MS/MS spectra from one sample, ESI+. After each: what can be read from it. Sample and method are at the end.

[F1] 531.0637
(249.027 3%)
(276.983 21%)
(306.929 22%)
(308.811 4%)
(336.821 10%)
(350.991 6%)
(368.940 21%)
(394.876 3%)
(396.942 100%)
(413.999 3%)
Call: Likely inorganic or metal-containing ion. RT 1007 s. Collision energy 35.

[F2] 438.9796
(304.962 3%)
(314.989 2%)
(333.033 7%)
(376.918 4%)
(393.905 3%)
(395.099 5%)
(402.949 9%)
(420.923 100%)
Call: Likely inorganic or metal-containing ion. A better scan would help confirm this. RT 940 s. Collision energy 35.

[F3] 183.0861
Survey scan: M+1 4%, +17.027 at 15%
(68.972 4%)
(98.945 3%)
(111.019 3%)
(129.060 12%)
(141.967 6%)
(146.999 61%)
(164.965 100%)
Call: Ion formula probably C6H15O6+. Some main peaks are unassigned, so the spectrum may be mixed. RT 993 s. Collision energy 35.

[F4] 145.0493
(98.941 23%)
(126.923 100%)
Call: Ion formula probably C6H9O4+. Some main peaks are unassigned, so the spectrum may be mixed. RT 1010 s. Collision energy 35.

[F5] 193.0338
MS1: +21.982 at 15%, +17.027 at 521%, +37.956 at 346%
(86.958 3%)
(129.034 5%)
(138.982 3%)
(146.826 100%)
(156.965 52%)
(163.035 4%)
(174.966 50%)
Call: Likely inorganic or metal-containing ion. RT 947 s. Collision energy 35.

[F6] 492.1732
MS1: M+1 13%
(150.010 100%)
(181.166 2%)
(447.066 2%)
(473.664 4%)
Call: Candidate ion formulas, none certain: C19H31N3O10P+ (score 0.47, explains 61%). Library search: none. RT 892 s. Collision energy 35.

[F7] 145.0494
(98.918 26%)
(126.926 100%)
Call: Ion formula probably C6H9O4+. Some main peaks are unassigned, so the spectrum may be mixed. RT 1035 s. Collision energy 35.

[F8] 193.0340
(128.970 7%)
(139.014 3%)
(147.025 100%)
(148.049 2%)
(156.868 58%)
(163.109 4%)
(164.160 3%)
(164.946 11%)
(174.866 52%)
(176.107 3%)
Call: Likely inorganic or metal-containing ion. A better scan would help confirm this. The spectrum may be mixed. RT 969 s. Collision energy 35.

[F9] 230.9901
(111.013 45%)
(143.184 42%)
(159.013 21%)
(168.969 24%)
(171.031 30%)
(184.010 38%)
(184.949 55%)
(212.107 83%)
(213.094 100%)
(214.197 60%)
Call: Losses from the precursor: C2H6O to 184.949. No confident formula. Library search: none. RT 997 s. Collision energy 35.

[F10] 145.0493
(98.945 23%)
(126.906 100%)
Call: Ion formula probably C6H9O4+. A better scan would help confirm this. Some main peaks are unassigned, so the spectrum may be mixed. RT 946 s. Collision energy 35.

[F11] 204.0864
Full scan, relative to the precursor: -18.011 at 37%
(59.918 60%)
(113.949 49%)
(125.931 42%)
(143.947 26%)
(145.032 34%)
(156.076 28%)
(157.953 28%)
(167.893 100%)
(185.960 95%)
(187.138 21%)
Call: No confident formula. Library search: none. RT 972 s. Collision energy 35.

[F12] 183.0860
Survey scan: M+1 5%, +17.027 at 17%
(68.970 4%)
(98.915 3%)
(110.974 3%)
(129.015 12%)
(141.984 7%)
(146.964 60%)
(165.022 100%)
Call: Ion formula probably C6H15O6+. A better scan would help confirm this. Some main peaks are unassigned, so the spectrum may be mixed. RT 1021 s. Collision energy 35.

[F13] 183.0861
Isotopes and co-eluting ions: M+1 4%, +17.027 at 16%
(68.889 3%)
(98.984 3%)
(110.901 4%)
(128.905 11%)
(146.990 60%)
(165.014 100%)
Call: Ion formula probably C6H15O6+. Some main peaks are unassigned, so the spectrum may be mixed. RT 929 s. Collision energy 35.

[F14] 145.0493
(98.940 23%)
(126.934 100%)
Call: Ion formula probably C6H9O4+. Some main peaks are unassigned, so the spectrum may be mixed. RT 957 s. Collision energy 35.

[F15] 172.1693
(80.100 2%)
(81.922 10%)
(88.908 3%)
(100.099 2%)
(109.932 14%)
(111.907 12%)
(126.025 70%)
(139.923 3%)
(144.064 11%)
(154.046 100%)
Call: Ion formula probably C10H22NO+. Some main peaks are unassigned, so the spectrum may be mixed. RT 1006 s. Collision energy 35.

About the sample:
Listed for the study as a whole: Petroselinum crispum, blank sample
Acquired on: LTQ-FT (Thermo Fisher Scientific)
Sample metadata: treatment: greenhouse grown; organism: Petroselinum crispum; cultivar: Paramount; tissue: shoot
Project: LC-MS analysis of parsley
